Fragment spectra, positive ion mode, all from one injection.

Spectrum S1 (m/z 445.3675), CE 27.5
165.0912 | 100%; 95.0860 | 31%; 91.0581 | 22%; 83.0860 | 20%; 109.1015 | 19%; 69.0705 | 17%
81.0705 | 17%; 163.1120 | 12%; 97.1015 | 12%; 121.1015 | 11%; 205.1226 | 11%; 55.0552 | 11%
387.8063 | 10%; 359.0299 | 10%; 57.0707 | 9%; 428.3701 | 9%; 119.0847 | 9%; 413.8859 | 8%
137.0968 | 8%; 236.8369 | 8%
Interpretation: Ion C29H49O3+, likely [M+H]+ of C29H48O3; structure open. Class: Prenol lipids. Estimated probability 0.71.
Possible structures for C29H48O3 [M+H]+ (probability): Cc1c(C)c2c(c(C)c1O)CC(=O)C(C)(CCCC(C)CCCC(C)CCCC(C)C)O2: 13%; Cc1c(C)c2c(c(C)c1O)CCC(C)(CCCC(C)CCCC(C)CCCC1(C)CO1)O2 (in silico): 3%; not listed: 84%

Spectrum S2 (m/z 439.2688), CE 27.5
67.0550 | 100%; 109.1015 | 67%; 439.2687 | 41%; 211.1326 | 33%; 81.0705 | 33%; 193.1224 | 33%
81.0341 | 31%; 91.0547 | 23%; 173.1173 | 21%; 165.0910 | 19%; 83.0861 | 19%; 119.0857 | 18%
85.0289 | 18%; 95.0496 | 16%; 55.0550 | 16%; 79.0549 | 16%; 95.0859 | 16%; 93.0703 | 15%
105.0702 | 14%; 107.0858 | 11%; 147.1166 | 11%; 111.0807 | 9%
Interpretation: Fragments: 211.1326 C12H19O3+, 193.1224 C12H17O2+, 109.1015 C8H13+, 81.0705 C6H9+, 81.0341 C5H5O+, 67.0550 C5H7+. Ion C24H39O7+, likely [M+H]+ of C24H38O7; structure open. Estimated probability 0.75.

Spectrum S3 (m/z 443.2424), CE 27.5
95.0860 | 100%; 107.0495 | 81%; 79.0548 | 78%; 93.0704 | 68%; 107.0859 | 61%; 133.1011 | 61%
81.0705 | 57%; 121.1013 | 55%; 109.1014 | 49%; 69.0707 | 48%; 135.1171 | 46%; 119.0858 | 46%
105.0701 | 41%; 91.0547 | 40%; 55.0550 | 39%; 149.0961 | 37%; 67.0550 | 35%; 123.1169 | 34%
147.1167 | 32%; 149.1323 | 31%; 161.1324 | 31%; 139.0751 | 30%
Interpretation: Tentative composition C24H36NaO6+. Estimated probability 0.50.

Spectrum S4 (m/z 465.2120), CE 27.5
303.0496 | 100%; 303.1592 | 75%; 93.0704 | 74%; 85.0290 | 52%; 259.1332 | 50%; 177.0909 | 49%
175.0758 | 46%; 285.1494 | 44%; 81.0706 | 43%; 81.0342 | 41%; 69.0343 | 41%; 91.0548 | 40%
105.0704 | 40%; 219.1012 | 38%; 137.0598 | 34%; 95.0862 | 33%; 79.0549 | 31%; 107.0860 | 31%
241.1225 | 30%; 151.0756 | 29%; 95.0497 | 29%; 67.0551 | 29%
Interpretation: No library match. Ranked ion formulas (unconfirmed): C24H33O9+ (70% of fragment height). The first would be C24H32O9 as [M+H]+. Precursor loses C6H10O5 to 303.1592, C6H12O6 to 285.1494. Small ions: 137.0598 C8H9O2+, 105.0704 C8H9+, 93.0704 C7H9+, 91.0548 C7H7+, 85.0290 C4H5O2+.

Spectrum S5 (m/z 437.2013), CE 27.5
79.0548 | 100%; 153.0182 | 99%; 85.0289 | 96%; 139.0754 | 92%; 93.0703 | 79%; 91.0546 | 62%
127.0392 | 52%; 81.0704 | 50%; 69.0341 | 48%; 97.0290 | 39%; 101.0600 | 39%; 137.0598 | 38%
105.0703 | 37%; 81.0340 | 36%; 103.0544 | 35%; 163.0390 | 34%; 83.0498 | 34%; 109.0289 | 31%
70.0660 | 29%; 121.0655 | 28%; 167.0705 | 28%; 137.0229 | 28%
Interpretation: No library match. Formula: undetermined. Small ions: 127.0392 C6H7O3+, 93.0703 C7H9+, 91.0546 C7H7+, 85.0289 C4H5O2+, 79.0548 C6H7+.

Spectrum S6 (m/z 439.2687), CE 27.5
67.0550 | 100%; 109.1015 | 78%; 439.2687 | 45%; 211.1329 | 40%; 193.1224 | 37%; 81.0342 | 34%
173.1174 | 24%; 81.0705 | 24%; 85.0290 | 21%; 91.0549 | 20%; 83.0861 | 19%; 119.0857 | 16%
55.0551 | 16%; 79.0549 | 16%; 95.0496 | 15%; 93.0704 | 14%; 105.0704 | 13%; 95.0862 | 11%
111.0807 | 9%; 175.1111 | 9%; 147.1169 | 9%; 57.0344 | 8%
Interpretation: Ion C24H39O7+, likely [M+H]+ of C24H38O7; structure open. Estimated probability 0.75.

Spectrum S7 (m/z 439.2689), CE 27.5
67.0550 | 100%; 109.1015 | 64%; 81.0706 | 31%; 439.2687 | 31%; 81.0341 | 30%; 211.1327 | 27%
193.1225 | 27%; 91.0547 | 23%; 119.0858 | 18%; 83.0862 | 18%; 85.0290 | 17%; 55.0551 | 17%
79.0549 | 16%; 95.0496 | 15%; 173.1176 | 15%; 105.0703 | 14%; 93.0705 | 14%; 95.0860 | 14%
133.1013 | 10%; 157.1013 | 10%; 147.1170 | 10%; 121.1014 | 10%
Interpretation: Main product ions: 109.1015 C8H13+, 81.0706 C6H9+, 81.0341 C5H5O+, 67.0550 C5H7+. Ion C24H39O7+, likely [M+H]+ of C24H38O7; structure open. Estimated probability 0.75.

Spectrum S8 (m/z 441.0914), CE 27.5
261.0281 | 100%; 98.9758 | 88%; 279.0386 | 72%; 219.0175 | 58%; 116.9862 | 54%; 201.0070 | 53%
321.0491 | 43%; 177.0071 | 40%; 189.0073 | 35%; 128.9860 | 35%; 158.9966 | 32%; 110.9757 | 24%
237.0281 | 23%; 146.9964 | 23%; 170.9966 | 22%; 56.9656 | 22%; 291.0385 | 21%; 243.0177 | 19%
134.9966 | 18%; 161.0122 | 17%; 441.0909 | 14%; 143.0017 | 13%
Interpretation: Reads as metal adduct ion. Estimated probability 0.61.

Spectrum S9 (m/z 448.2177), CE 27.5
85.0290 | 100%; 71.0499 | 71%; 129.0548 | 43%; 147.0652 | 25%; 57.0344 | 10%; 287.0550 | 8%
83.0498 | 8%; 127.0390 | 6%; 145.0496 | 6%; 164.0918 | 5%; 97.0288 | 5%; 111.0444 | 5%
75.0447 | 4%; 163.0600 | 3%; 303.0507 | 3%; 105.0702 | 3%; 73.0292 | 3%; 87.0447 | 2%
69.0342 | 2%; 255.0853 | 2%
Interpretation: [M+NH4]+ of C20H30O10; a weak lead is CC1OC(OC2C(O)C(CO)OC(OCCc3ccccc3)C2O)C(O)C(O)C1O or something close to it. Estimated probability 0.52.
Possible structures for C20H30O10 [M+NH4]+ (probability): 2-Phenylethyl D-rutinoside, CC1OC(OCC2OC(OCCc3ccccc3)C(O)C(O)C2O)C(O)C(O)C1O: 30%; CC1OC(OC2C(O)C(CO)OC(OCCc3ccccc3)C2O)C(O)C(O)C1O: 5%; CC1OC(OC2C(OCCc3ccccc3)OC(CO)C(O)C2O)C(O)C(O)C1O: 4%; not listed: 61%

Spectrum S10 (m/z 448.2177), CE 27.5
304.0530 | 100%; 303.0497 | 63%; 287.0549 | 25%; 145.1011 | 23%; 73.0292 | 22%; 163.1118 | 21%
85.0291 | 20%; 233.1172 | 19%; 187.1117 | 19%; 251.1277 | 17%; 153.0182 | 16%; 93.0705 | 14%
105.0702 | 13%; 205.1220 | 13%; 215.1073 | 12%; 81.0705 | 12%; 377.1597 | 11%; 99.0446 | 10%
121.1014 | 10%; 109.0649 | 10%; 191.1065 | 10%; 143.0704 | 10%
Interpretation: Peaks explained: 163.1118 C11H15O+, 145.1011 C11H13+, 85.0291 C4H5O2+, 73.0292 C3H5O2+. Ion C20H34NO10+, likely [M+NH4]+ of C20H30O10; structure open. Estimated probability 0.77.
Possible structures for C20H30O10 [M+NH4]+ (probability): CC(C=CC(=O)O)=CC=CCC(OC1OC(CO)C(O)C(O)C1O)C(C)CC(=O)O: 44%; not listed: 56%

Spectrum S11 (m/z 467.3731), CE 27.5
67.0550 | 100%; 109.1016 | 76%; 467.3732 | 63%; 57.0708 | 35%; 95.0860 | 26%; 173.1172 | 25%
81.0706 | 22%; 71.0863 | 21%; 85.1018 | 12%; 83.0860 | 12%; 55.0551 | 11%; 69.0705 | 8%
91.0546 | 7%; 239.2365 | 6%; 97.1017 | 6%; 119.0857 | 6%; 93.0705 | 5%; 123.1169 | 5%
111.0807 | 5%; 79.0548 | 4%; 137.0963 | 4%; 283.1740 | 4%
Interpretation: Assigned ions: 109.1016 C8H13+, 95.0860 C7H11+, 67.0550 C5H7+, 57.0708 C4H9+. Tentative composition C28H51O5+. Estimated probability 0.81.

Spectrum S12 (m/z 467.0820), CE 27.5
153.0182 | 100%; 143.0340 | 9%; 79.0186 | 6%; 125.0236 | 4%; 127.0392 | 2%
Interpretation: [M+H-H2O]+ of C20H20O14; a weak lead is O=C(OCC1OC(OC(=O)c2cc(O)c(O)c(O)c2)C(O)C(O)C1O)c1cc(O)c(O)c(O)c1 or something close to it. Estimated probability 0.57.
Possible structures for C20H20O14 [M+H-H2O]+ (probability): Hamamelitannin, O=C(OCC1OC(O)C(O)(COC(=O)c2cc(O)c(O)c(O)c2)C1O)c1cc(O)c(O)c(O)c1: 10%; O=C(OCC1OC(O)C(OC(=O)c2cc(O)c(O)c(O)c2)C(O)C1O)c1cc(O)c(O)c(O)c1: 9%; O=C(OCC1OC(OC(=O)c2cc(O)c(O)c(O)c2)C(O)C(O)C1O)c1cc(O)c(O)c(O)c1: 8%; O=CC(O)C(O)C(OC(=O)c1cc(O)c(O)c(O)c1)C(O)COC(=O)c1cc(O)c(O)c(O)c1: 6%; O=C(OCC1OC(O)C(O)C(OC(=O)c2cc(O)c(O)c(O)c2)C1O)c1cc(O)c(O)c(O)c1: 4%; not listed: 63%

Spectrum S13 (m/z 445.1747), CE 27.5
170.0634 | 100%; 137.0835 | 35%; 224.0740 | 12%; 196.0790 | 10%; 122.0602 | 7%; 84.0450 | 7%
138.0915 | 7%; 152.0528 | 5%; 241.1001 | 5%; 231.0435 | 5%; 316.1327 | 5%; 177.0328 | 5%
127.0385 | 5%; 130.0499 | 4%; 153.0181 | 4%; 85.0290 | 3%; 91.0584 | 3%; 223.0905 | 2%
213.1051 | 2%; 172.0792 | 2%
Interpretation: Ion C18H29N4O7S+, likely [M+H]+ of C18H28N4O7S; structure open. Estimated probability 0.77.
Possible structures for C18H28N4O7S [M+H]+ (probability): NC(CCC(=O)NC(CSC1CCN2CC=C(CO)C12)C(=O)NCC(=O)O)C(=O)O: 20%; not listed: 80%

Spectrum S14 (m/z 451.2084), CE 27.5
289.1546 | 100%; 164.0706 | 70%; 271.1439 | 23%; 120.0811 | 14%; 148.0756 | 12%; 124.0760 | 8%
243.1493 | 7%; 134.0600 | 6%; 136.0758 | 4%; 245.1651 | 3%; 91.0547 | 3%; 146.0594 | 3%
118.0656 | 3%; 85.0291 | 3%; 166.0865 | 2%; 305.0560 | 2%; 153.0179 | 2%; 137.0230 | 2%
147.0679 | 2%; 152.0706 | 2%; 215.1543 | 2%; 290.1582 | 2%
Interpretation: Tentative composition C22H31N2O8+. Estimated probability 0.81.

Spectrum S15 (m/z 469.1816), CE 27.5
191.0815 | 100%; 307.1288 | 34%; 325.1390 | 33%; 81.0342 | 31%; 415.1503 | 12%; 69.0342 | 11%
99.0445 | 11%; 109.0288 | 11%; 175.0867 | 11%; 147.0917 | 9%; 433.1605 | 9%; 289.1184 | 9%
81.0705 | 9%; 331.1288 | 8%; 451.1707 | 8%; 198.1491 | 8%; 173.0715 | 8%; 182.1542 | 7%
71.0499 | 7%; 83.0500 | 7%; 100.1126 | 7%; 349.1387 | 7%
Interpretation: Main product ions: 325.1390 C15H21N2O6+, 307.1288 C15H19N2O5+, 191.0815 C10H11N2O2+, 81.0342 C5H5O+. Tentative composition C21H29N2O10+. Estimated probability 0.85.

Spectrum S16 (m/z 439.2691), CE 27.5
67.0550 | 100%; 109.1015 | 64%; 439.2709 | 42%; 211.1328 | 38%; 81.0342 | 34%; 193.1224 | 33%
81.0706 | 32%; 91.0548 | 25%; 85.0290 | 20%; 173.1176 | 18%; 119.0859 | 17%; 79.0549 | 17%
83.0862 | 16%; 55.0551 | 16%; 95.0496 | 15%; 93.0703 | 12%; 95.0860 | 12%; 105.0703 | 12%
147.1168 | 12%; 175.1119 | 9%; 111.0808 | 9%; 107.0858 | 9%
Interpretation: Ion C24H39O7+, likely [M+H]+ of C24H38O7; structure open. Estimated probability 0.75.

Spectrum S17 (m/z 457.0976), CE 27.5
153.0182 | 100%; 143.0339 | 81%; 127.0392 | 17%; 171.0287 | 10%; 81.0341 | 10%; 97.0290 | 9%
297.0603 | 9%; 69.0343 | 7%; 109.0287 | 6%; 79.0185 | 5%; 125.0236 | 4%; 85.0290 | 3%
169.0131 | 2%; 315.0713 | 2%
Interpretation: [M+H]+ of C19H20O13; a weak lead is O=C(OCC1OC(Oc2c(O)cc(O)cc2O)C(O)C(O)C1O)c1cc(O)c(O)c(O)c1 or something close to it. Estimated probability 0.52.
Possible structures for C19H20O13 [M+H]+ (probability): O=C(OCC1OC(Oc2c(O)cc(O)cc2O)C(O)C(O)C1O)c1cc(O)c(O)c(O)c1: 36%; O=C(OCC1OC(Oc2cc(O)c(O)c(O)c2)C(O)C(O)C1O)c1cc(O)c(O)c(O)c1 (in silico): 3%; not listed: 61%

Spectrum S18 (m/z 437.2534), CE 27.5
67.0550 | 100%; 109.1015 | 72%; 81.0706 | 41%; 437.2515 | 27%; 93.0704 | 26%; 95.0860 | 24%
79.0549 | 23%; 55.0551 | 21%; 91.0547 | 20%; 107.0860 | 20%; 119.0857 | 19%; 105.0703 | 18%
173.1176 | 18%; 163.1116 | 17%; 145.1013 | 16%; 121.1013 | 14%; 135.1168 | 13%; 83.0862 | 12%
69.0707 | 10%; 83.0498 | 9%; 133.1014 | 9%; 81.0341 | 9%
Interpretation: Main product ions: 109.1015 C8H13+, 93.0704 C7H9+, 81.0706 C6H9+, 67.0550 C5H7+. Tentative composition C24H37O7+. Estimated probability 0.59.

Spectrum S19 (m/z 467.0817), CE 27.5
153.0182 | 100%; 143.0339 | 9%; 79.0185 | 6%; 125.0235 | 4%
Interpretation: [M+H-H2O]+ of C20H20O14; a weak lead is O=C(OCC1OC(OC(=O)c2cc(O)c(O)c(O)c2)C(O)C(O)C1O)c1cc(O)c(O)c(O)c1 or something close to it. Estimated probability 0.57.
Possible structures for C20H20O14 [M+H-H2O]+ (probability): Hamamelitannin, O=C(OCC1OC(O)C(O)(COC(=O)c2cc(O)c(O)c(O)c2)C1O)c1cc(O)c(O)c(O)c1: 10%; O=C(OCC1OC(O)C(OC(=O)c2cc(O)c(O)c(O)c2)C(O)C1O)c1cc(O)c(O)c(O)c1: 9%; O=C(OCC1OC(OC(=O)c2cc(O)c(O)c(O)c2)C(O)C(O)C1O)c1cc(O)c(O)c(O)c1: 8%; O=CC(O)C(O)C(OC(=O)c1cc(O)c(O)c(O)c1)C(O)COC(=O)c1cc(O)c(O)c(O)c1: 6%; O=C(OCC1OC(O)C(O)C(OC(=O)c2cc(O)c(O)c(O)c2)C1O)c1cc(O)c(O)c(O)c1: 4%; not listed: 63%

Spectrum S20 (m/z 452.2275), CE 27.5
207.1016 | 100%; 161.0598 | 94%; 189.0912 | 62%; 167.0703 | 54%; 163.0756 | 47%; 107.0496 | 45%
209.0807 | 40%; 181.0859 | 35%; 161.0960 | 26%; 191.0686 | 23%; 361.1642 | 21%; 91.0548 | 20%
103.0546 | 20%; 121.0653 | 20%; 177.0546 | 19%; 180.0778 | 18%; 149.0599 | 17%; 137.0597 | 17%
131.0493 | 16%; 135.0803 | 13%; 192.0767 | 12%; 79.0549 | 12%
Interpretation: Ion C23H34NO8+, likely [M+NH4]+ of C23H30O8; structure open. Estimated probability 0.70.

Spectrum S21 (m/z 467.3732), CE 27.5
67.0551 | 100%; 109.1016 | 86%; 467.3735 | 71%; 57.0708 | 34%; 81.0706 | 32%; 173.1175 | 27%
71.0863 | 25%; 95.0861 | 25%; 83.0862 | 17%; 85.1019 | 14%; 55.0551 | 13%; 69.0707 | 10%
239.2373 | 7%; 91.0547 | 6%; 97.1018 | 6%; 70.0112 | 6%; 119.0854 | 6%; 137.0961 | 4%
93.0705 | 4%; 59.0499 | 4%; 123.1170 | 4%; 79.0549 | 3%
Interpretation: Peaks explained: 173.1175 C9H17O3+, 109.1016 C8H13+, 81.0706 C6H9+, 71.0863 C5H11+, 67.0551 C5H7+, 57.0708 C4H9+. Tentative composition C28H51O5+. Estimated probability 0.81.

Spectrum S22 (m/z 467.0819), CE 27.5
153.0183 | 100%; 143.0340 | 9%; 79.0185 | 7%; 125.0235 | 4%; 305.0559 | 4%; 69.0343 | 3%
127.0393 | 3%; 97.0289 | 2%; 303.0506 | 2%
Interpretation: [M+H-H2O]+ of C20H20O14; a weak lead is O=C(OCC1OC(OC(=O)c2cc(O)c(O)c(O)c2)C(O)C(O)C1O)c1cc(O)c(O)c(O)c1 or something close to it. Class: Benzene and substituted derivatives. Estimated probability 0.56.
Possible structures for C20H20O14 [M+H-H2O]+ (probability): Hamamelitannin, O=C(OCC1OC(O)C(O)(COC(=O)c2cc(O)c(O)c(O)c2)C1O)c1cc(O)c(O)c(O)c1: 10%; O=C(OCC1OC(O)C(OC(=O)c2cc(O)c(O)c(O)c2)C(O)C1O)c1cc(O)c(O)c(O)c1: 9%; O=C(OCC1OC(OC(=O)c2cc(O)c(O)c(O)c2)C(O)C(O)C1O)c1cc(O)c(O)c(O)c1: 8%; O=CC(O)C(O)C(OC(=O)c1cc(O)c(O)c(O)c1)C(O)COC(=O)c1cc(O)c(O)c(O)c1: 6%; O=C(OCC1OC(O)C(O)C(OC(=O)c2cc(O)c(O)c(O)c2)C1O)c1cc(O)c(O)c(O)c1: 4%; not listed: 63%

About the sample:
Species named by the depositors: Triadica sebifera
Mass spectrometer: Q Exactive
Data set: Reference metabolome of Triadica sebifera, several tissues, redundant spectra removed
